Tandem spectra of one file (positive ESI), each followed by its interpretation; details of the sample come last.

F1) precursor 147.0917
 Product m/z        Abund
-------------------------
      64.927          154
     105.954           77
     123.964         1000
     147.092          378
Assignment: Reads as inorganic or metal-containing ion. Estimated probability 0.80. Eluted at 8.4 min.

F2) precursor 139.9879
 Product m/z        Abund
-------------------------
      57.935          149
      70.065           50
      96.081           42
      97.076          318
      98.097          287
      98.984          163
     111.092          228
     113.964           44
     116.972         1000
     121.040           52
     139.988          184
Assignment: Reads as inorganic or metal-containing ion. A better scan would help confirm this. Estimated probability 0.78. Eluted at 8.5 min.

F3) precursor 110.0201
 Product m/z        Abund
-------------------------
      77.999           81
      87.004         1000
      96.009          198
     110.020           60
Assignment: Probably not a sample metabolite as such: magnesium adduct ion, MgC2H4N3O+. Estimated probability 0.92. Eluted at 8.5 min.

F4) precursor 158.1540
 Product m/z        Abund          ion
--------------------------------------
      57.070           49      C4H9+
      70.065           28     C4H8N+
      72.081           15    C4H10N+
      76.933           14
     102.091          273   C5H12NO+
     113.107          118
     114.091           62   C6H12NO+
     115.964           31
     116.107           13   C6H14NO+
     117.960           80
     135.970           26
     158.154         1000  precursor
Assignment: C9H20NO+; most likely C9H19NO as [M+H]+. No structure assigned. A better scan would help confirm this. Estimated probability 0.84. Eluted at 8.3 min.
Ranked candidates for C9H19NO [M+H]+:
N,N-dibutylformamide, CCCCN(C=O)CCCC: 0.40
N-tert-butyl-2,2-dimethylpropanamide, CC(C)(C)NC(=O)C(C)(C)C: 0.07
something else: 0.53

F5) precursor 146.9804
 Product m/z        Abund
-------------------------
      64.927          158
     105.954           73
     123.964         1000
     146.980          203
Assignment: Probably not a sample metabolite as such: magnesium adduct ion, MgC2H4N2O2Cl+. Estimated probability 0.69. Eluted at 8.5 min.

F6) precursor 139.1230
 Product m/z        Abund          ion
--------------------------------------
      57.935           23
      65.925           13
      70.065           26     C4H8N+
      96.081           16    C6H10N+
      97.076          131    C5H9N2+
      98.096          105    C6H12N+
      98.984           32
     110.084           16
     111.092          182   C6H11N2+
     113.964           59
     116.972          222
     121.040           24
     124.099           20
     139.123         1000  precursor
Assignment: The ion is C8H15N2+. Estimated probability 0.93. Eluted at 8.6 min.

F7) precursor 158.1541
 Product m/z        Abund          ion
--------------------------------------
      57.070           43      C4H9+
      70.065           16     C4H8N+
      72.081           11    C4H10N+
     102.091          238   C5H12NO+
     113.108          102
     114.091           70   C6H12NO+
     115.964           17
     117.959           17
     135.969           12
     158.154         1000  precursor
Assignment: C9H20NO+; most likely C9H19NO as [M+H]+. No structure assigned. Estimated probability 0.90. Eluted at 8.4 min.
Ranked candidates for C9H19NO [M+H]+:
N,N-dibutylformamide, CCCCN(C=O)CCCC: 0.44
N-tert-butyl-2,2-dimethylpropanamide, CC(C)(C)NC(=O)C(C)(C)C: 0.08
something else: 0.48

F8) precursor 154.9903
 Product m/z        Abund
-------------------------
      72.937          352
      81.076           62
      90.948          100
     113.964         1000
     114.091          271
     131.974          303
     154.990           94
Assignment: Reads as inorganic or metal-containing ion. Estimated probability 0.80. Eluted at 8.5 min.

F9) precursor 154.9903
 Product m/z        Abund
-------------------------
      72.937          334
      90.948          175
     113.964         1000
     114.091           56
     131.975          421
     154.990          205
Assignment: Reads as inorganic or metal-containing ion. Estimated probability 0.80. Eluted at 8.4 min.

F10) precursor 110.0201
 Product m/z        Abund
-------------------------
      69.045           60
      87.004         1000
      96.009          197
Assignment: Probably not a sample metabolite as such: magnesium adduct ion, MgC2H4N3O+. A better scan would help confirm this. Estimated probability 0.90. Eluted at 8.3 min.

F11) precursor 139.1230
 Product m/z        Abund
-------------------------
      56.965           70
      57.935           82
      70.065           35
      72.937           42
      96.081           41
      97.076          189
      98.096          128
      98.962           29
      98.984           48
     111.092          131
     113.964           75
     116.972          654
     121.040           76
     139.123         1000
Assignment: The ion is C8H15N2+. Eluted at 8.3 min.

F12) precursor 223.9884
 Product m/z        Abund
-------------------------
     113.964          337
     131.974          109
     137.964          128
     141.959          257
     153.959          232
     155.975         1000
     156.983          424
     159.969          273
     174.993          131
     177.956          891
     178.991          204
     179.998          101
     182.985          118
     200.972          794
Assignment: Reads as inorganic or metal-containing ion. Estimated probability 0.80. Eluted at 8.3 min.

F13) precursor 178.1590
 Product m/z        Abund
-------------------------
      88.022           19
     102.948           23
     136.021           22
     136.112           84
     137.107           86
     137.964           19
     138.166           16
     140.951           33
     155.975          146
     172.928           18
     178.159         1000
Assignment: Losses from the precursor: C3H6 to 136.112. By mass alone: 136.112 C9H14N+. No formula scored well. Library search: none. Eluted at 8.4 min.

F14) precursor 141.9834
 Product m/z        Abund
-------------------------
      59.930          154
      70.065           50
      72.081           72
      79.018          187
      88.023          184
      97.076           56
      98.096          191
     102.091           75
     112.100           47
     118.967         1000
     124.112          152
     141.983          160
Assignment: Reads as inorganic or metal-containing ion. A better scan would help confirm this. Estimated probability 0.78. Eluted at 8.3 min.

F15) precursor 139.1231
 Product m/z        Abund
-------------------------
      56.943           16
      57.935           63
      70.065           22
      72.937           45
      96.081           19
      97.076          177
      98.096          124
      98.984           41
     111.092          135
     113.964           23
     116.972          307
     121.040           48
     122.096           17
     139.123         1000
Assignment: The ion is C8H15N2+. Eluted at 8.5 min.

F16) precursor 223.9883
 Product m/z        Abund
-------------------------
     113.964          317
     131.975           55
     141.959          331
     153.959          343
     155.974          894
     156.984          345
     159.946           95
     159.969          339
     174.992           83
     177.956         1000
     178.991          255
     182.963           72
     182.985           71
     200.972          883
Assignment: Reads as inorganic or metal-containing ion. Estimated probability 0.80. Eluted at 8.4 min.

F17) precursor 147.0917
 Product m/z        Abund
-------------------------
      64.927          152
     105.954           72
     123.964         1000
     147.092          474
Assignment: Reads as inorganic or metal-containing ion. Estimated probability 0.80. Eluted at 8.5 min.

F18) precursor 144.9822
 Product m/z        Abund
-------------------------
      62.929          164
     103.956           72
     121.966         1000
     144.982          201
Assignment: Reads as inorganic or metal-containing ion. Estimated probability 0.80. Eluted at 8.5 min.

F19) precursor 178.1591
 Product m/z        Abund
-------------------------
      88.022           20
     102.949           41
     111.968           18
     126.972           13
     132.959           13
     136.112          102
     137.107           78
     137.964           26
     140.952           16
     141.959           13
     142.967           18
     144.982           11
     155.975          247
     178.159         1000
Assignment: Losses from the precursor: C3H6 to 136.112. By mass alone: 136.112 C9H14N+. No formula scored well. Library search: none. Eluted at 8.3 min.

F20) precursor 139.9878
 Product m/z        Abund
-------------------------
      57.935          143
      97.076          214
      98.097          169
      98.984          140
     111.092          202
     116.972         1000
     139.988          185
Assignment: Reads as inorganic or metal-containing ion. A better scan would help confirm this. Estimated probability 0.78. Eluted at 8.4 min.

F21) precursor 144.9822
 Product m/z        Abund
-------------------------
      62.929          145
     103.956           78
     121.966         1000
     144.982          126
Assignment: Reads as inorganic or metal-containing ion. Estimated probability 0.80. Eluted at 8.3 min.

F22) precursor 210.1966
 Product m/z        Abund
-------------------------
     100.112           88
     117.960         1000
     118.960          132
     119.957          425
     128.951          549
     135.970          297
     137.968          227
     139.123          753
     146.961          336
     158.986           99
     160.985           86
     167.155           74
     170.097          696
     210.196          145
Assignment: Ion formula probably C12H24N3+. This spectrum alone may not be enough to confirm it. Much of the strong signal is not assigned to this ion. Eluted at 8.3 min.

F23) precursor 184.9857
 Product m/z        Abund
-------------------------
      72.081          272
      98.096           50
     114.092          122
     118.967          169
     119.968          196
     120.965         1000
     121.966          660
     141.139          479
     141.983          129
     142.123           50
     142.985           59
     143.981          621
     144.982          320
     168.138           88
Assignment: Reads as inorganic or metal-containing ion. Estimated probability 0.80. Eluted at 8.3 min.

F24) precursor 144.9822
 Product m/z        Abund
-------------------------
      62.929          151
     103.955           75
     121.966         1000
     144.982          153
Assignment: Reads as inorganic or metal-containing ion. Estimated probability 0.80. Eluted at 8.4 min.

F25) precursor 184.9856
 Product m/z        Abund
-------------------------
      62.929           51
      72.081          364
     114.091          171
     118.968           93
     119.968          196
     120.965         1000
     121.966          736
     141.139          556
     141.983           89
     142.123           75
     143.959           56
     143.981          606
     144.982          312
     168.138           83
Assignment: Reads as inorganic or metal-containing ion. Estimated probability 0.80. Eluted at 8.4 min.

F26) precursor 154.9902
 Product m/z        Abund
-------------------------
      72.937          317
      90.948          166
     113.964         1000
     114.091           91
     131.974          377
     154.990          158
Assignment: Reads as inorganic or metal-containing ion. Estimated probability 0.80. Eluted at 8.3 min.

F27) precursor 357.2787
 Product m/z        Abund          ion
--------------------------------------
      81.070          210      C6H9+
      95.085          143     C7H11+
     107.086          126     C8H11+
     109.101           96     C8H13+
     135.117          113    C10H15+
     149.133          133    C11H17+
     161.133          119    C12H17+
     163.148           91    C12H19+
     215.179          119    C16H23+
     221.155          184
     247.169          222  C16H23O2+
     261.185          114  C17H25O2+
     316.186          300
     357.278         1000  precursor
Assignment: The ion is C24H37O2+. Estimated probability 0.99. Eluted at 8.3 min.

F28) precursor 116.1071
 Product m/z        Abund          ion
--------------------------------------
      70.065          123     C4H8N+
      72.081          985    C4H10N+
      74.096         1000    C4H12N+
      75.100           89
     116.107           81  precursor
Assignment: Ion formula probably C6H14NO+. This spectrum alone may not be enough to confirm it. Estimated probability 0.84. Eluted at 8.3 min.

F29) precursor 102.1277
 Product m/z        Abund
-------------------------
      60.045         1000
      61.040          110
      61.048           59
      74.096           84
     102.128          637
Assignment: The ion is C6H16N+. Much of the strong signal is not assigned to this ion. Eluted at 8.4 min.

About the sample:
Study organism: Mammalia
Instrument: Q Exactive
Run details: material: in vitro digested food; method: LC-MS/MS, Q Exactive, DDA; extract: 50% methanol
Dataset: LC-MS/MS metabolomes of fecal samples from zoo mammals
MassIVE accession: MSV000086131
